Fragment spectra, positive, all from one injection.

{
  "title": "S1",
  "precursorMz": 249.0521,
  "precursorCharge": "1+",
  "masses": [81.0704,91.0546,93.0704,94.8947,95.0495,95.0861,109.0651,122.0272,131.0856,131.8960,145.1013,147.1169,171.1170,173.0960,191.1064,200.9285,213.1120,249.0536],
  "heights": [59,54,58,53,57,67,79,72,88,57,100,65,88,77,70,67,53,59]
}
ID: Tentative composition C14H10NaO3+. This scan alone may not settle the call. Some main peaks are unassigned, so the spectrum may be mixed. Observed at 3.2 min.

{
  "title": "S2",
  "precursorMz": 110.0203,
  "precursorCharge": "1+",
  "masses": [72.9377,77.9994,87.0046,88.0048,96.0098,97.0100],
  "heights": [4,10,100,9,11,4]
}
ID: Probably not a sample metabolite as such: magnesium adduct ion, MgC2H4N3O+. This scan alone may not settle the call. Estimated probability 0.89. Observed at 3.4 min.

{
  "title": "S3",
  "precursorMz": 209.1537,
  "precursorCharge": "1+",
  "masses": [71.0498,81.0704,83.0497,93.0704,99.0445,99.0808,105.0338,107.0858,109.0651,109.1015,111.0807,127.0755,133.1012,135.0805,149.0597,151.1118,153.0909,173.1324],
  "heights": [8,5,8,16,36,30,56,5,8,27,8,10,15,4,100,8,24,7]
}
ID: Neutral losses: C4H8 to 153.0909. Likely formula C13H20O2 ([M+H]+, ion C13H21O2+). Estimated probability 0.88. Observed at 3.3 min.

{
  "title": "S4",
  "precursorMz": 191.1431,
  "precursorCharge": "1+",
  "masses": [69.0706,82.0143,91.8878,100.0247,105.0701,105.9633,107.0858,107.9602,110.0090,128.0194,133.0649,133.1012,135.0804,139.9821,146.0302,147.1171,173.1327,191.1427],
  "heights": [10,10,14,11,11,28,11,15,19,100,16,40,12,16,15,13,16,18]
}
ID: Neutral losses: H2O to 173.1327, C4H8 to 135.0804. The ion is C13H19O+. Some main peaks are unassigned, so the spectrum may be mixed. Observed at 3.3 min.

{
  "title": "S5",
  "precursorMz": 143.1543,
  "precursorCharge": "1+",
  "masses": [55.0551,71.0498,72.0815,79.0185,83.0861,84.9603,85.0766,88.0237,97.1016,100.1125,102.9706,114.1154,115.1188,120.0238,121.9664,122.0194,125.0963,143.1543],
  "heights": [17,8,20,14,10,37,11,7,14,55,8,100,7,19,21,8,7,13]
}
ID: Likely formula C8H18N2 ([M+H]+, ion C8H19N2+). Estimated probability 0.72. Observed at 3.3 min.

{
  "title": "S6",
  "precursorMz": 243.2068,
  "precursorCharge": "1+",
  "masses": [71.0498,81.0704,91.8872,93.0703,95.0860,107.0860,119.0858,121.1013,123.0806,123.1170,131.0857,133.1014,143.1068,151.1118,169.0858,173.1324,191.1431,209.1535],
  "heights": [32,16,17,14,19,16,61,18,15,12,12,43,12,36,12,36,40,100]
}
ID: Tentative composition C13H27N2O2+. The call may need more than this one scan. Estimated probability 0.77. Observed at 3.3 min.

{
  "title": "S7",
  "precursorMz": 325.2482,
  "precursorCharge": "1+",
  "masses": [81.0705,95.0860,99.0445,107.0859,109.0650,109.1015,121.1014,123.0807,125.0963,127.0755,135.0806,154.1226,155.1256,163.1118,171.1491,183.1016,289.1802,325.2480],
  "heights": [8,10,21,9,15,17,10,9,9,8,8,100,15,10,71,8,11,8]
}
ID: Likely formula C18H32N2O3 ([M+H]+, ion C18H33N2O3+). Estimated probability 0.88. Observed at 3.3 min.

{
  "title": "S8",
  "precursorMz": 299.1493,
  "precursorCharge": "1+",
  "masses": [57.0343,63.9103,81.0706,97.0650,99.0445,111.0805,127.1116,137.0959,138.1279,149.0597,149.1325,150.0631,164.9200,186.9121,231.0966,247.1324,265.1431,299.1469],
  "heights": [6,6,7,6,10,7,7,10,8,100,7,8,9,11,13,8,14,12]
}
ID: Likely formula C15H22O6 ([M+H]+, ion C15H23O6+). Estimated probability 0.75. Observed at 3.4 min.
Chance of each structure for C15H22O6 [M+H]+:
- 2-[2-[2-(2-hydroxyethoxy)ethoxy]ethoxy]ethyl benzoate, O=C(OCCOCCOCCOCCO)c1ccccc1: 0.12
- other: 0.88

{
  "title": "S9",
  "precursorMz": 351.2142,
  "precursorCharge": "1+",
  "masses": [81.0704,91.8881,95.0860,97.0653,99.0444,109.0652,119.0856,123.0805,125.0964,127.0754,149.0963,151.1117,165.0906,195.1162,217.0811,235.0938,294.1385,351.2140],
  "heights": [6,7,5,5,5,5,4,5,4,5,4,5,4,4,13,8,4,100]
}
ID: Tentative composition C18H32NaO5+. Another ion of the same compound would help confirm this. Estimated probability 0.81. Observed at 3.3 min.

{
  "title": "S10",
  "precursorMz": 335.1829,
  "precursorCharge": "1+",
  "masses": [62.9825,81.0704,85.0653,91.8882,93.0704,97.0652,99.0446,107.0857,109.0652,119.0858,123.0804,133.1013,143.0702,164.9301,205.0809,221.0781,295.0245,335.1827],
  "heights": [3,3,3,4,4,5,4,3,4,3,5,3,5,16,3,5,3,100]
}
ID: Likely formula C17H28O5 ([M+Na]+, ion C17H28NaO5+). Another ion of the same compound would help confirm this. Estimated probability 0.84. Observed at 3.3 min.

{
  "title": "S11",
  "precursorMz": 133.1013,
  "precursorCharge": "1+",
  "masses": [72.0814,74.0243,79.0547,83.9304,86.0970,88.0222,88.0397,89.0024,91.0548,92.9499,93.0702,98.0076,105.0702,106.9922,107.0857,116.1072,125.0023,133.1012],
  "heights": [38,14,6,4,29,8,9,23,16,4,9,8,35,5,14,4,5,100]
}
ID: Neutral losses: C2H4 to 105.0702, C3H6 to 91.0548. Fragments with one fitting formula: 107.0857 C8H11+, 105.0702 C8H9+, 93.0702 C7H9+, 91.0548 C7H7+, 79.0547 C6H7+. Formula: undetermined. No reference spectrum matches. Observed at 3.4 min.

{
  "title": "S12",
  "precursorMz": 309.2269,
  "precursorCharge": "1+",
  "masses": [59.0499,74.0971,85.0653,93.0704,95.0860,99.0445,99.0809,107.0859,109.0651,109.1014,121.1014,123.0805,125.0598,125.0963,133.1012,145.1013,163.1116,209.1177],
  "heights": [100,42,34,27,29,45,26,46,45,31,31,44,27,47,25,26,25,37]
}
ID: Likely formula C15H32O6 ([M+H]+, ion C15H33O6+). Estimated probability 0.75. Observed at 3.1 min.

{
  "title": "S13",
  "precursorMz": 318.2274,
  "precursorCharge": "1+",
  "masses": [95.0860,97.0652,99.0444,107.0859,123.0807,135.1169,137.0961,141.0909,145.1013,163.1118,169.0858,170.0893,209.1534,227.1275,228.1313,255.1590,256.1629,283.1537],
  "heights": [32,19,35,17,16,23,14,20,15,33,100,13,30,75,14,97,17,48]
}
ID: Likely formula C16H28O5 ([M+NH4]+, ion C16H32NO5+). Estimated probability 0.78. Observed at 3.3 min.

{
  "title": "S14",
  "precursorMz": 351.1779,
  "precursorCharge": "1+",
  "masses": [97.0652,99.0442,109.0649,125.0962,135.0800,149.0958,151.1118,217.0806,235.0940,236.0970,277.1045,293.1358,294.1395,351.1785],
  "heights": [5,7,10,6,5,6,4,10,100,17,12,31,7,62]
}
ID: Likely formula C17H28O6 ([M+Na]+, ion C17H28NaO6+). Estimated probability 0.84. Observed at 3.3 min.

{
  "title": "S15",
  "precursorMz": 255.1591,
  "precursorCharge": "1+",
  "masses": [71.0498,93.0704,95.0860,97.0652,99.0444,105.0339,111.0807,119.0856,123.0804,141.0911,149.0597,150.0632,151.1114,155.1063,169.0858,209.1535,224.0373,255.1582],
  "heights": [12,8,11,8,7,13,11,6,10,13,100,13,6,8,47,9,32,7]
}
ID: Likely formula C14H22O4 ([M+H]+, ion C14H23O4+). Some main peaks are unassigned, so the spectrum may be mixed. Observed at 3.3 min.

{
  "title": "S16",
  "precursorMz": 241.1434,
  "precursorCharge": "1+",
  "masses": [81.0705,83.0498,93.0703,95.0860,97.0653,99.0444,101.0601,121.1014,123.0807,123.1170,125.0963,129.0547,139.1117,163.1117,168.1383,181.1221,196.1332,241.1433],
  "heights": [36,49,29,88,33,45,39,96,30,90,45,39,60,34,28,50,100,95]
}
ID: Neutral losses: C2H4O2 to 181.1221, C6H10O4 to 95.0860. Tentative composition C13H21O4+. Estimated probability 0.87. Observed at 3.2 min.
Chance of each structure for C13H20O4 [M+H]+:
- bis(prop-2-enyl) heptanedioate, C=CCOC(=O)CCCCCC(=O)OCC=C: 0.04
- C#CCOC(=O)CCCCCCCCC(=O)O (in silico): 0.03
- 9-acetyloxynona-2,7-dienyl acetate, CC(=O)OCC=CCCCC=CCOC(C)=O: 0.03
- other: 0.90

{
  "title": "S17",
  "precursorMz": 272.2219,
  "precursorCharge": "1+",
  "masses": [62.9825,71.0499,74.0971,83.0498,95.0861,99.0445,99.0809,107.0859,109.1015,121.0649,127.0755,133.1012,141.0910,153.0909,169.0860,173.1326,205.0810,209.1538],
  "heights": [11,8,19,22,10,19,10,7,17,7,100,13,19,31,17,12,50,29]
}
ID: Tentative composition C15H30NO3+. Estimated probability 0.73. Observed at 3.3 min.

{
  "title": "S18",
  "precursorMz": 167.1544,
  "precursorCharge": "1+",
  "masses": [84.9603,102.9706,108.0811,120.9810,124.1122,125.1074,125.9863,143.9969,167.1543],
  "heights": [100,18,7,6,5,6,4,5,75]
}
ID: Tentative composition C10H19N2+. The call may need more than this one scan. Some main peaks are unassigned, so the spectrum may be mixed. Observed at 3.3 min.

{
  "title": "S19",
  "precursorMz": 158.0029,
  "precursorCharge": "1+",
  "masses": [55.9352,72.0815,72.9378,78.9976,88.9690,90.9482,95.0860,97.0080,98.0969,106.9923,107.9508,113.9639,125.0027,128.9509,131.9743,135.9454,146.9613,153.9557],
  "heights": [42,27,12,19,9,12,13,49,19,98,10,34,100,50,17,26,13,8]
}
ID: Formula: undetermined. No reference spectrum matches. Observed at 3.3 min.

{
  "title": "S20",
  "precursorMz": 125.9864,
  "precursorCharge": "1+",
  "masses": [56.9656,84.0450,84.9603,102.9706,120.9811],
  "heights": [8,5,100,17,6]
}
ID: Probably not a sample metabolite as such: calcium adduct ion, CaC3H4NO2+. Estimated probability 0.65. Observed at 3.2 min.

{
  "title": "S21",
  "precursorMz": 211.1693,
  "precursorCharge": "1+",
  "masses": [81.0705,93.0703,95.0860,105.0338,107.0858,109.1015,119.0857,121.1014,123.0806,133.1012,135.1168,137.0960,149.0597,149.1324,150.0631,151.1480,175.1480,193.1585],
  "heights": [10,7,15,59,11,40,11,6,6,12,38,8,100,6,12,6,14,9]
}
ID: Neutral losses: 2 H2O to 175.1480. Likely formula C13H22O2 ([M+H]+, ion C13H23O2+). Observed at 3.4 min.

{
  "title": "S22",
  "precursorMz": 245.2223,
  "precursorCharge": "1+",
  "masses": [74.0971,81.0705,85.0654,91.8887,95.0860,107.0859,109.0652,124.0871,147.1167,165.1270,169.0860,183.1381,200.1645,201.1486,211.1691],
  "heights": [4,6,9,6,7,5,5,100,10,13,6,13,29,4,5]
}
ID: Neutral losses: C2H7N to 200.1645. Fragments with one fitting formula: 85.0654 C5H9O+. Formula: undetermined. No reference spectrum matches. Observed at 3.4 min.

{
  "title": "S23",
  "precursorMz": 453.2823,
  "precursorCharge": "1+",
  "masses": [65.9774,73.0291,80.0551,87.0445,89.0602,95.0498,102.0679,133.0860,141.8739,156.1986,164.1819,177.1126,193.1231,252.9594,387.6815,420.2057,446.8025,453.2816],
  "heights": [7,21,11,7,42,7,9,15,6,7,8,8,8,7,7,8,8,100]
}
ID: Fragments with one fitting formula: 133.0860 C6H13O3+, 95.0498 C6H7O+, 89.0602 C4H9O2+, 87.0445 C4H7O2+. Formula: undetermined. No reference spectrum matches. Observed at 3.3 min.

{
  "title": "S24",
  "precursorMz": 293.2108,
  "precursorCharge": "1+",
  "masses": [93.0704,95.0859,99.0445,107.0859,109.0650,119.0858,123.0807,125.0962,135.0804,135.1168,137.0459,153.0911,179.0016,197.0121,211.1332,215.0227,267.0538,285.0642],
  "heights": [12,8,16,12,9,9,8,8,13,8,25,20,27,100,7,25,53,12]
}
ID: Tentative composition C18H29O3+. Some main peaks are unassigned, so the spectrum may be mixed. Observed at 3.2 min.

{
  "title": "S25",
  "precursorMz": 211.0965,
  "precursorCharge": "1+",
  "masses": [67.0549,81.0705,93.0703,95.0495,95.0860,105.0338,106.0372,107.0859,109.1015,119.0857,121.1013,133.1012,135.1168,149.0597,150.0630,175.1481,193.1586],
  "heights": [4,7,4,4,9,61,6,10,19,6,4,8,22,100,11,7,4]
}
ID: [M+H]+ of C11H14O4; best candidate, uncertain: 2-(2-Hydroxyethoxy)ethyl benzoate, O=C(OCCOCCO)c1ccccc1. Likely class: Benzene and substituted derivatives. Estimated probability 0.65. Observed at 3.4 min.
Chance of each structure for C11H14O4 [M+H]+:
- 2-(2-Hydroxyethoxy)ethyl benzoate, O=C(OCCOCCO)c1ccccc1: 0.65
- other: 0.35

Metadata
Organism: Homo sapiens
Mass spectrometer: Q Exactive
Study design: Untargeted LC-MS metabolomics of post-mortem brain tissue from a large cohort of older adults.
Material: brain tissue
Project: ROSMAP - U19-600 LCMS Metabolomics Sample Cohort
